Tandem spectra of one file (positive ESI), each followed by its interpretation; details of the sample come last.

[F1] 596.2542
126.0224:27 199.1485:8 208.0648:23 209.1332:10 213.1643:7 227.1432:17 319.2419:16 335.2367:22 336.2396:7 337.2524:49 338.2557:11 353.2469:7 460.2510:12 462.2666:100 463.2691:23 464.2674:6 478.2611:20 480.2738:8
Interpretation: [M+H]+ of C26H45NO10S2; a weak lead is 3-Sulfocholyltaurine, CC(CCC(=O)NCCS(=O)(=O)O)C1CCC2C3C(O)CC4CC(OS(=O)(=O)O)CCC4(C)C3CC(O)C12C or something close to it. (p = 0.52). tR 121 s.
Structure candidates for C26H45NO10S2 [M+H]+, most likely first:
- 3-Sulfocholyltaurine, CC(CCC(=O)NCCS(=O)(=O)O)C1CCC2C3C(O)CC4CC(OS(=O)(=O)O)CCC4(C)C3CC(O)C12C: 0.40
- CC(CCC(=O)NCCS(=O)(=O)O)C1CCC2C3C(OS(=O)(=O)O)CC4CC(O)CCC4(C)C3CC(O)C12C: 0.13
- CC(CCC(=O)NCCS(=O)(=O)O)C1CCC2C3C(OS(=O)(=O)O)C(O)C4CC(O)CCC4(C)C3CCC12C: 0.06
- something else: 0.41
Peaks:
- m/z 460.2510 C23H40O7S+•
- m/z 353.2469 C24H33O2+
- m/z 337.2524 C24H33O+
- m/z 335.2367 C24H31O+
- m/z 319.2419 C24H31+
- m/z 227.1432 C16H19O+
- m/z 213.1643 C16H21+
- m/z 209.1332 C16H17+
- m/z 208.0648 C7H14NO4S+
- m/z 199.1485 C15H19+
- m/z 126.0224 C2H8NO3S+

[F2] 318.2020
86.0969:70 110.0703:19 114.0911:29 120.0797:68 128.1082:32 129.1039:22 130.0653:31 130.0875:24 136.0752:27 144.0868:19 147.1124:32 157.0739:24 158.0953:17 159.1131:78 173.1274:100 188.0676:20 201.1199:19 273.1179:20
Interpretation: Best ion formula, uncertain: C14H28N3O5+. A better scan would help confirm this. (p = 0.78). tR 111 s.
Structure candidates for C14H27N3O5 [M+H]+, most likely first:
- Ser-Ile-Val, CCC(C)C(NC(=O)C(N)CO)C(=O)NC(C(=O)O)C(C)C: 0.15
- Ser-Leu-Val, CC(C)CC(NC(=O)C(N)CO)C(=O)NC(C(=O)O)C(C)C: 0.11
- Leu-Ser-Val, CC(C)CC(N)C(=O)NC(CO)C(=O)NC(C(=O)O)C(C)C: 0.07
- Ile-Ser-Val, CCC(C)C(N)C(=O)NC(CO)C(=O)NC(C(=O)O)C(C)C: 0.05
- something else: 0.62
Peaks:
- m/z 188.0676 C6H10N3O4+
- m/z 173.1274 C8H17N2O2+
- m/z 159.1131 C7H15N2O2+
- m/z 147.1124 C6H15N2O2+
- m/z 136.0752 C8H10NO+
- m/z 130.0875 C6H12NO2+
- m/z 130.0653 C9H8N+
- m/z 128.1082 C7H14NO+
- m/z 114.0911 C6H12NO+
- m/z 110.0703 C5H8N3+
- m/z 86.0969 C5H12N+

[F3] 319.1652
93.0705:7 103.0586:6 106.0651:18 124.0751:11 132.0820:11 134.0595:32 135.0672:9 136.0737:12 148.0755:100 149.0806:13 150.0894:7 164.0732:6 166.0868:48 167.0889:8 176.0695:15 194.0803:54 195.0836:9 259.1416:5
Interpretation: C17H23N2O4+; most likely C17H22N2O4 as [M+H]+. No structure assigned. (p = 0.85). tR 131 s.
Peaks:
- m/z 194.0803 C10H12NO3+
- m/z 176.0695 C10H10NO2+
- m/z 166.0868 C9H12NO2+
- m/z 148.0755 C9H10NO+
- m/z 134.0595 C8H8NO+
- m/z 132.0820 C9H10N+
- m/z 124.0751 C7H10NO+
- m/z 106.0651 C7H8N+
- m/z 93.0705 C7H9+

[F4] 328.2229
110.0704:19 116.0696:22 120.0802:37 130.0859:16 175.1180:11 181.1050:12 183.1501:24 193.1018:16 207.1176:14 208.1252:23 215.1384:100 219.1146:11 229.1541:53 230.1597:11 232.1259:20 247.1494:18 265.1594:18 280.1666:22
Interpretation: Best ion formula, uncertain: C16H30N3O4+. (p = 0.52). tR 110 s.
Peaks:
- m/z 280.1666 C14H22N3O3+ (C2H8O lost)
- m/z 229.1541 C11H21N2O3+ (C5H9NO lost)
- m/z 215.1384 C10H19N2O3+
- m/z 183.1501 C10H19N2O+
- m/z 130.0859 C6H12NO2+
- m/z 120.0802 C8H10N+
- m/z 116.0696 C5H10NO2+
- m/z 110.0704 C5H8N3+

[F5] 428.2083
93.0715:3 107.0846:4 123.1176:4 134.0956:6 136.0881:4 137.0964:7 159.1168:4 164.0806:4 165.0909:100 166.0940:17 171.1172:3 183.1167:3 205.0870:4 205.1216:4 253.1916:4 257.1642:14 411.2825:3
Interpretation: C21H34NO6S+; most likely C21H33NO6S as [M+H]+. No structure assigned. Likely class: Benzopyrans. (p = 0.76). tR 138 s.
Structure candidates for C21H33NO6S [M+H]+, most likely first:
- Cc1c(C)c2c(c(C)c1O)CCC(C)(CCCC(C)C(=O)NCCS(=O)(=O)O)O2 (in silico): 0.13
- something else: 0.87
Peaks:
- m/z 205.1216 C13H17O2+
- m/z 165.0909 C10H13O2+
- m/z 137.0964 C9H13O+
- m/z 134.0956 C9H12N+
- m/z 107.0846 C8H11+

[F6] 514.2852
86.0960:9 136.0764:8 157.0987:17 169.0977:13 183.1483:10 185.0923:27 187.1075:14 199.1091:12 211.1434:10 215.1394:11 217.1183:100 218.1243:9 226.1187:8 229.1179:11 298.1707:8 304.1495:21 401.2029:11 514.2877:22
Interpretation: Best ion formula, uncertain: C23H40N5O8+. A better scan would help confirm this. (p = 0.61). tR 104 s.
Peaks:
- m/z 514.2877 C23H40N5O8+ (precursor)
- m/z 401.2029 C17H29N4O7+
- m/z 304.1495 C12H22N3O6+
- m/z 298.1707 C9H24N5O6+
- m/z 229.1179 C10H17N2O4+
- m/z 226.1187 C10H16N3O3+
- m/z 217.1183 C9H17N2O4+
- m/z 215.1394 C10H19N2O3+
- m/z 211.1434 C11H19N2O2+
- m/z 199.1091 C9H15N2O3+
- m/z 187.1075 C8H15N2O3+
- m/z 185.0923 C8H13N2O3+
- m/z 169.0977 C8H13N2O2+
- m/z 136.0764 C8H10NO+
- m/z 86.0960 C5H12N+

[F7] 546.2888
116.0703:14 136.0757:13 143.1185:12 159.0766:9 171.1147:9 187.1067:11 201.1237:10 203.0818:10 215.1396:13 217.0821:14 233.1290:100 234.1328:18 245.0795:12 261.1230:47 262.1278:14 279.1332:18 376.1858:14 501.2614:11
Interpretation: [M+H]+ of C27H39N5O7; a weak lead is CC(N)C(=O)NC(C(=O)N1CCCC1C(=O)NC(Cc1ccc(O)cc1)C(=O)N1CCCC1C(=O)O)C(C)C or something close to it. Likely class: Polypeptides. (p = 0.57). tR 114 s.
Structure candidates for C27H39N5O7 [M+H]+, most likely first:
- CC(N)C(=O)NC(C(=O)N1CCCC1C(=O)NC(Cc1ccc(O)cc1)C(=O)N1CCCC1C(=O)O)C(C)C: 0.57
- something else: 0.43
Peaks:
- m/z 279.1332 C14H19N2O4+
- m/z 261.1230 C14H17N2O3+
- m/z 233.1290 C13H17N2O2+
- m/z 217.0821 C8H13N2O5+
- m/z 215.1396 C10H19N2O3+
- m/z 203.0818 C11H11N2O2+
- m/z 201.1237 C9H17N2O3+
- m/z 159.0766 C6H11N2O3+
- m/z 143.1185 C7H15N2O+
- m/z 136.0757 C8H10NO+
- m/z 116.0703 C5H10NO2+

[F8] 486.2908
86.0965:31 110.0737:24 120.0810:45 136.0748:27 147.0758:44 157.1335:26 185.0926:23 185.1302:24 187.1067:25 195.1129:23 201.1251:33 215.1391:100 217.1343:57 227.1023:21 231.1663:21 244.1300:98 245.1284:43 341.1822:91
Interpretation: C22H40N5O7+; most likely C22H39N5O7 as [M+H]+. No structure assigned. Likely class: Polypeptides. A better scan would help confirm this. (p = 0.88). tR 113 s.
Structure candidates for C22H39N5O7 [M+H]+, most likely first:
- CC(C)CC(N)C(=O)NC(C)C(=O)NC(CO)C(=O)N1CCCC1C(=O)NC(C(=O)O)C(C)C (in silico): 0.07
- CC(C)CC(NC(=O)C(C)N)C(=O)NC(CO)C(=O)N1CCCC1C(=O)NC(C(=O)O)C(C)C (in silico): 0.03
- something else: 0.90
Peaks:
- m/z 341.1822 C15H25N4O5+
- m/z 245.1284 C14H17N2O2+
- m/z 244.1300 C10H18N3O4+
- m/z 227.1023 C10H15N2O4+
- m/z 217.1343 C13H17N2O+
- m/z 215.1391 C10H19N2O3+
- m/z 201.1251 C12H15N3+•
- m/z 195.1129 C10H15N2O2+
- m/z 185.0926 C8H13N2O3+
- m/z 157.1335 C8H17N2O+
- m/z 147.0758 C5H11N2O3+
- m/z 120.0810 C8H10N+
- m/z 86.0965 C5H12N+

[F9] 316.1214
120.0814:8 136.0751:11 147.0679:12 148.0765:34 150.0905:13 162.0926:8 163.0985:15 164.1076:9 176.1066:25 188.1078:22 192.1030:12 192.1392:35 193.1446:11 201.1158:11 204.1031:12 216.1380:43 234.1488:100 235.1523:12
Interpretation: Candidate ion formulas, none certain: C14H22NO5S+ (96% of fragment height). Top candidate: [M+H]+ of C14H21NO5S. Assuming C14H22NO5S+: fragments: 234.1488 C14H20NO2+, 216.1380 C14H18NO+, 204.1031 C12H14NO2+, 192.1392 C12H18NO+, 192.1030 C11H14NO2+, 188.1078 C12H14NO+, 176.1066 C11H14NO+, 164.1076 C10H14NO+, 162.0926 C10H12NO+, 150.0905 C9H12NO+, 148.0765 C9H10NO+, 136.0751 C8H10NO+, 120.0814 C8H10N+. tR 115 s.

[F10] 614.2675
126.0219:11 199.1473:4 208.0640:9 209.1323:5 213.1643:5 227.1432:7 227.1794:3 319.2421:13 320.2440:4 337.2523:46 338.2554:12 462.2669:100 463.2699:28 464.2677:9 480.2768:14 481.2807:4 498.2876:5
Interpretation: Best ion formula, uncertain: C26H48NO11S2+. Another ion of the same compound would help confirm this. (p = 0.80). tR 124 s.
Peaks:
- m/z 462.2669 C22H40NO9+
- m/z 337.2523 C24H33O+
- m/z 319.2421 C24H31+
- m/z 227.1432 C16H19O+
- m/z 213.1643 C16H21+
- m/z 209.1323 C16H17+
- m/z 208.0640 C7H14NO4S+
- m/z 199.1473 C15H19+
- m/z 126.0219 C2H8NO3S+

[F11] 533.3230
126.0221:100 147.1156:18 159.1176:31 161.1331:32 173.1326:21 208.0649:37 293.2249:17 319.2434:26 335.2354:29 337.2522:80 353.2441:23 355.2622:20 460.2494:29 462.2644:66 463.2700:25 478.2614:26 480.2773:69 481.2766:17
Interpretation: Likely taurohyocholic acid, CC(CCC(=O)NCCS(=O)(=O)O)C1CCC2C3C(O)C(O)C4CC(O)CCC4(C)C3CCC12C or a close isomer (C26H45NO7S, [M+NH4]+). Likely class: Steroids and steroid derivatives. (p = 0.74). tR 130 s.
Structure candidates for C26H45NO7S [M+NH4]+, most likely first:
- taurohyocholic acid, CC(CCC(=O)NCCS(=O)(=O)O)C1CCC2C3C(O)C(O)C4CC(O)CCC4(C)C3CCC12C: 0.40
- CC(CCC(=O)NCCS(=O)(=O)O)C1CCC2C3(O)CCC4CC(O)CCC4(C)C3CC(O)C12C: 0.12
- CC(CCC(=O)NCCS(=O)(=O)O)C1CCC2(O)C3C(O)CC4CC(O)CCC4(C)C3CCC12C: 0.08
- something else: 0.40
Peaks:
- m/z 481.2766 C25H41N2O5S+ (CH8O2 lost)
- m/z 480.2773 C26H42NO5S+ (2 H2O + NH3 lost)
- m/z 460.2494 C23H40O7S+•
- m/z 355.2622 C24H35O2+
- m/z 353.2441 C19H33N2O4+
- m/z 208.0649 C7H14NO4S+
- m/z 173.1326 C13H17+
- m/z 161.1331 C12H17+
- m/z 159.1176 C12H15+
- m/z 126.0221 C2H8NO3S+

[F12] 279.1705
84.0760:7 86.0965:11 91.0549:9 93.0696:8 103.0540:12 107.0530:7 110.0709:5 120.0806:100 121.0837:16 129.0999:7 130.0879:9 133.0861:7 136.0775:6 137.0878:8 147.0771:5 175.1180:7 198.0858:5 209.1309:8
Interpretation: [M+H]+ of C15H22N2O3; a weak lead is Phenylalanylisoleucine, CCC(C)C(NC(=O)C(N)Cc1ccccc1)C(=O)O or something close to it. (p = 0.59). tR 117 s.
Peaks:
- m/z 147.0771 C5H11N2O3+
- m/z 120.0806 C8H10N+
- m/z 103.0540 C8H7+
- m/z 93.0696 C7H9+
- m/z 91.0549 C7H7+
- m/z 86.0965 C5H12N+

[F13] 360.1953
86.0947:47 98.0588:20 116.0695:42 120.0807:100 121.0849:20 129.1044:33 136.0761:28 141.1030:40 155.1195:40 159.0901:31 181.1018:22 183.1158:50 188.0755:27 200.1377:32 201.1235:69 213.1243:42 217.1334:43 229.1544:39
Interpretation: Best ion formula, uncertain: C16H30N3O4S+. A better scan would help confirm this. (p = 0.71). tR 116 s.
Peaks:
- m/z 229.1544 C11H21N2O3+
- m/z 217.1334 C13H17N2O+
- m/z 213.1243 C10H17N2O3+
- m/z 201.1235 C9H17N2O3+
- m/z 188.0755 C8H14NO2S+
- m/z 183.1158 C14H15+
- m/z 141.1030 C7H13N2O+
- m/z 136.0761 C8H10NO+
- m/z 120.0807 C8H10N+

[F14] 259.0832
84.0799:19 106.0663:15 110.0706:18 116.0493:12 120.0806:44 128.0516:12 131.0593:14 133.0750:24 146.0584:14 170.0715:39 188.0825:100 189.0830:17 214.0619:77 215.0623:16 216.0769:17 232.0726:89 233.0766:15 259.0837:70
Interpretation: Best ion formula, uncertain: C12H11N4O3+. A better scan would help confirm this. (p = 0.83). tR 112 s.
Structure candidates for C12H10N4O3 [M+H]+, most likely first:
- 11-hydroxylumichrome, Cc1cc2nc3[nH]c(=O)[nH]c(=O)c3nc2cc1CO: 0.31
- something else: 0.69
Peaks:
- m/z 259.0837 C12H11N4O3+ (precursor)
- m/z 232.0726 C11H10N3O3+ (HCN lost)
- m/z 216.0769 C11H10N3O2+ (HNCO lost)
- m/z 214.0619 C11H8N3O2+ (CH3NO lost)
- m/z 188.0825 C10H10N3O+ (C2HNO2 lost)
- m/z 170.0715 C10H8N3+ (C2H3NO3 lost)
- m/z 146.0584 C7H6N4+•
- m/z 133.0750 C8H9N2+
- m/z 131.0593 C8H7N2+
- m/z 116.0493 C8H6N+
- m/z 106.0663 C7H8N+

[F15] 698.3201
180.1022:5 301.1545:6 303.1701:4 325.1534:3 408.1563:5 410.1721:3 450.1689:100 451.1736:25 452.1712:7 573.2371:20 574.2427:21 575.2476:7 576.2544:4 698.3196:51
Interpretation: C35H48N5O8S+; most likely C35H47N5O8S as [M+H]+. No structure assigned. (p = 0.74). tR 131 s.
Structure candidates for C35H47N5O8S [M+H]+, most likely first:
- C=CC1=C(C)C(Cc2[nH]c(Cc3[nH]c(CC4NC(=O)C(CC)=C4C)c(C)c3CCC(=O)O)c(CCC(=O)NCCS(=O)(=O)O)c2C)NC1=O (in silico): 0.15
- something else: 0.85
Peaks:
- m/z 698.3196 C35H48N5O8S+ (precursor)
- m/z 574.2427 C33H36NO8+
- m/z 573.2371 C28H37N4O7S+
- m/z 303.1701 C17H23N2O3+
- m/z 180.1022 C10H14NO2+

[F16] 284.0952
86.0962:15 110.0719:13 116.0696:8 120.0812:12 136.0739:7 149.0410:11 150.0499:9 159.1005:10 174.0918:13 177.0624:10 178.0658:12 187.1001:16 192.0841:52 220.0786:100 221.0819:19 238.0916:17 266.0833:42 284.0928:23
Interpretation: C13H18NO4S+; most likely C13H17NO4S as [M+H]+. No structure assigned. (p = 0.86). tR 106 s.
Peaks:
- m/z 284.0928 C13H18NO4S+ (precursor)
- m/z 266.0833 C13H16NO3S+ (H2O lost)
- m/z 238.0916 C12H16NO2S+ (CH2O2 lost)
- m/z 220.0786 C12H14NOS+ (CH2O2 + H2O lost)
- m/z 192.0841 C11H14NS+ (C2H4O4 lost)
- m/z 187.1001 C12H13NO+•
- m/z 178.0658 C13H8N+
- m/z 174.0918 C11H12NO+
- m/z 149.0410 C9H9S+
- m/z 120.0812 C8H10N+
- m/z 116.0696 C5H10NO2+
- m/z 86.0962 C5H12N+

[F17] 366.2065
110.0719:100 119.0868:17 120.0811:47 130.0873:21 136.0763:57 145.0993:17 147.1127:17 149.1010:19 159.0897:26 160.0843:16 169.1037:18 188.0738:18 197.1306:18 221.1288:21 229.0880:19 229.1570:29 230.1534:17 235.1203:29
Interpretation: Small ions: 147.1127 C6H15N2O2+, 136.0763 C8H10NO+, 130.0873 C6H12NO2+, 120.0811 C8H10N+, 119.0868 C9H11+. Often a marker: 136.0763 (tyrosine immonium), 120.0811 (phenylalanine immonium); isomers are possible. tR 117 s.

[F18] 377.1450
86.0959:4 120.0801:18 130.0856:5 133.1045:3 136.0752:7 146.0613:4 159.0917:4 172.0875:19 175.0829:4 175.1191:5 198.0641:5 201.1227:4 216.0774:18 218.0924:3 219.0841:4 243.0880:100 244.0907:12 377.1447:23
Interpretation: [M+H]+ of C17H20N4O6, probably Riboflavin, Cc1cc2nc3c(=O)[nH]c(=O)nc-3n(CC(O)C(O)C(O)CO)c2cc1C. (p = 0.86). tR 112 s.
Structure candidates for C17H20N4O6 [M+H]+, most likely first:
- Riboflavin, Cc1cc2nc3c(=O)[nH]c(=O)nc-3n(CC(O)C(O)C(O)CO)c2cc1C: 0.86
- something else: 0.14
Peaks:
- m/z 377.1447 C17H21N4O6+ (precursor)
- m/z 216.0774 C11H10N3O2+
- m/z 175.1191 C6H15N4O2+
- m/z 175.0829 C5H11N4O3+
- m/z 172.0875 C10H10N3+
- m/z 159.0917 C10H11N2+
- m/z 146.0613 C9H8NO+
- m/z 136.0752 C8H10NO+
- m/z 130.0856 C6H12NO2+
- m/z 120.0801 C8H10N+

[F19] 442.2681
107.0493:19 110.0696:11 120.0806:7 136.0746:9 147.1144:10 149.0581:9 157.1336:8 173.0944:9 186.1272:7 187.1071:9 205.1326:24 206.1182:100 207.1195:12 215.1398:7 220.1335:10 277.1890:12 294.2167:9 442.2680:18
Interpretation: C25H36N3O4+; most likely C25H35N3O4 as [M+H]+. No structure assigned. (p = 0.80). tR 119 s.
Structure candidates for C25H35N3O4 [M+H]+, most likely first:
- NCCCCN(CCCNC(=O)CCc1ccc(O)cc1)C(=O)CCc1ccc(O)cc1 (in silico): 0.13
- O=C(CCc1ccc(O)cc1)NCCCCNCCCNC(=O)CCc1ccc(O)cc1 (in silico): 0.05
- something else: 0.82
Peaks:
- m/z 442.2680 C25H36N3O4+ (precursor)
- m/z 294.2167 C16H28N3O2+
- m/z 220.1335 C13H18NO2+
- m/z 215.1398 C10H19N2O3+
- m/z 206.1182 C12H16NO2+
- m/z 205.1326 C12H17N2O+
- m/z 187.1071 C8H15N2O3+
- m/z 186.1272 C13H16N+
- m/z 157.1336 C8H17N2O+
- m/z 136.0746 C8H10NO+
- m/z 120.0806 C8H10N+
- m/z 107.0493 C7H7O+

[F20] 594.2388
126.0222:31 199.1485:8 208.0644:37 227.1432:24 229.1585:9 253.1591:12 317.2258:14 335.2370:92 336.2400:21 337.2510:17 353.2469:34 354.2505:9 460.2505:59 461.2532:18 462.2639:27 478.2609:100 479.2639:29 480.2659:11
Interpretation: C26H44NO10S2+; most likely C26H43NO10S2 as [M+H]+. No structure assigned. Likely class: Steroids and steroid derivatives. (p = 0.86). tR 120 s.
Structure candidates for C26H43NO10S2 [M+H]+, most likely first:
- CC(CCC(=O)NCCS(=O)(=O)O)C1CCC2C3C(=O)CC4CC(OS(=O)(=O)O)CCC4(C)C3CC(O)C12C (in silico): 0.04
- CC(CCC(=O)NCCS(=O)(=O)O)C1CCC2C3C(OS(=O)(=O)O)CC4CC(=O)CCC4(C)C3CC(O)C12C (in silico): 0.03
- CC(CCC(=O)NCCS(=O)(=O)O)C1CCC2C3C(O)CC4CC(=O)CCC4(C)C3CC(OS(=O)(=O)O)C12C (in silico): 0.03
- something else: 0.90
Peaks:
- m/z 460.2505 C23H40O7S+•
- m/z 353.2469 C24H33O2+
- m/z 337.2510 C24H33O+
- m/z 335.2370 C24H31O+
- m/z 317.2258 C24H29+
- m/z 253.1591 C18H21O+
- m/z 229.1585 C16H21O+
- m/z 227.1432 C16H19O+
- m/z 208.0644 C7H14NO4S+
- m/z 199.1485 C15H19+
- m/z 126.0222 C2H8NO3S+

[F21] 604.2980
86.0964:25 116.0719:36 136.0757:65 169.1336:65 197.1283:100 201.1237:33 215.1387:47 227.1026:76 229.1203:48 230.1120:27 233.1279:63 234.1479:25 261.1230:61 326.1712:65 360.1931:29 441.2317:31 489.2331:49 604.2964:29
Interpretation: Likely beta-casochemotide-1, CC(C)C(NC(=O)C1CCCN1C(=O)C(N)Cc1ccc(O)cc1)C(=O)NC(CCC(=O)O)C(=O)N1CCCC1C(=O)O or a close isomer (C29H41N5O9, [M+H]+). Likely class: Polypeptides. (p = 0.70). tR 113 s.
Structure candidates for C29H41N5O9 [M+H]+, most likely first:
- beta-casochemotide-1, CC(C)C(NC(=O)C1CCCN1C(=O)C(N)Cc1ccc(O)cc1)C(=O)NC(CCC(=O)O)C(=O)N1CCCC1C(=O)O: 0.70
- something else: 0.30
Peaks:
- m/z 604.2964 C29H42N5O9+ (precursor)
- m/z 489.2331 C24H33N4O7+
- m/z 360.1931 C19H26N3O4+
- m/z 326.1712 C15H24N3O5+
- m/z 261.1230 C14H17N2O3+
- m/z 233.1279 C13H17N2O2+
- m/z 229.1203 C13H15N3O+•
- m/z 227.1026 C10H15N2O4+
- m/z 215.1387 C10H19N2O3+
- m/z 201.1237 C9H17N2O3+
- m/z 197.1283 C10H17N2O2+
- m/z 169.1336 C9H17N2O+
- m/z 136.0757 C8H10NO+
- m/z 86.0964 C5H12N+

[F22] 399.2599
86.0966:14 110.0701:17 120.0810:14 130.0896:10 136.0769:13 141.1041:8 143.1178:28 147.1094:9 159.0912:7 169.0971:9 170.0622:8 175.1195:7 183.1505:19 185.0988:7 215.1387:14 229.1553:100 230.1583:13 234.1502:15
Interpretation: Best ion formula, uncertain: C19H35N4O5+. (p = 0.87). tR 114 s.
Structure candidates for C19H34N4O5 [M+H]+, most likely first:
- CCC(C)C(NC(=O)C1CCCN1C(=O)C(NC(=O)C(C)N)C(C)C)C(=O)O: 0.21
- CCC(C)C(NC(=O)C1CCCN1C(=O)C(NC(=O)CN)C(C)CC)C(=O)O (in silico): 0.03
- CCC(C)C(NC(=O)C1CCCN1C(=O)C(CC(C)C)NC(=O)CN)C(=O)O (in silico): 0.03
- something else: 0.73
Peaks:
- m/z 234.1502 C14H20NO2+
- m/z 229.1553 C11H21N2O3+
- m/z 215.1387 C10H19N2O3+
- m/z 183.1505 C10H19N2O+
- m/z 175.1195 C6H15N4O2+
- m/z 169.0971 C8H13N2O2+
- m/z 159.0912 C10H11N2+
- m/z 143.1178 C7H15N2O+
- m/z 136.0769 C8H10NO+
- m/z 120.0810 C8H10N+
- m/z 86.0966 C5H12N+

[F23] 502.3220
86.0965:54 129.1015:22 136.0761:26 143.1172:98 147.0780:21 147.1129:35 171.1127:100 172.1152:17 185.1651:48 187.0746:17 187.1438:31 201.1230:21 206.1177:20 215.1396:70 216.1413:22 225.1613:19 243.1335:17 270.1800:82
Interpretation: Best ion formula, uncertain: C23H44N5O7+. A better scan would help confirm this. (p = 0.73). tR 117 s.
Peaks:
- m/z 270.1800 C13H24N3O3+
- m/z 243.1335 C11H19N2O4+
- m/z 225.1613 C12H21N2O2+
- m/z 215.1396 C10H19N2O3+
- m/z 206.1177 C12H16NO2+
- m/z 201.1230 C9H17N2O3+
- m/z 187.1438 C9H19N2O2+
- m/z 187.0746 C12H11O2+
- m/z 185.1651 C10H21N2O+
- m/z 171.1127 C8H15N2O2+
- m/z 147.1129 C6H15N2O2+
- m/z 143.1172 C7H15N2O+
- m/z 136.0761 C8H10NO+
- m/z 129.1015 C6H13N2O+
- m/z 86.0965 C5H12N+

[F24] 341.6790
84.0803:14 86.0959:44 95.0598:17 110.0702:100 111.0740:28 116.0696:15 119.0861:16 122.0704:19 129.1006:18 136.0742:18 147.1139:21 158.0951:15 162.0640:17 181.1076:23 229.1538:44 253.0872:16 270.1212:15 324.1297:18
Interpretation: Small ions: 119.0861 C9H11+, 116.0696 C5H10NO2+, 86.0959 C5H12N+, 84.0803 C5H10N+. Often a marker: 86.0959 (leucine or isoleucine immonium); isomers are possible. tR 119 s.

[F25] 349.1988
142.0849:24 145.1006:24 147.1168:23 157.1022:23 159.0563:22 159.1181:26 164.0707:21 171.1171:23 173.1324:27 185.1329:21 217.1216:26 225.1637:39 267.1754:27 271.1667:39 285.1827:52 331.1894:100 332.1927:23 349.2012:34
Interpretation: Best ion formula, uncertain: C20H29O5+. tR 130 s.

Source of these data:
Organism: Mus musculus
Acquired on: impact
This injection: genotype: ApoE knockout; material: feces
Data set: ApoE-Knockout Mice Hypoxia Antibiotics
Keywords: Fecal, Mouse, Hypoxia
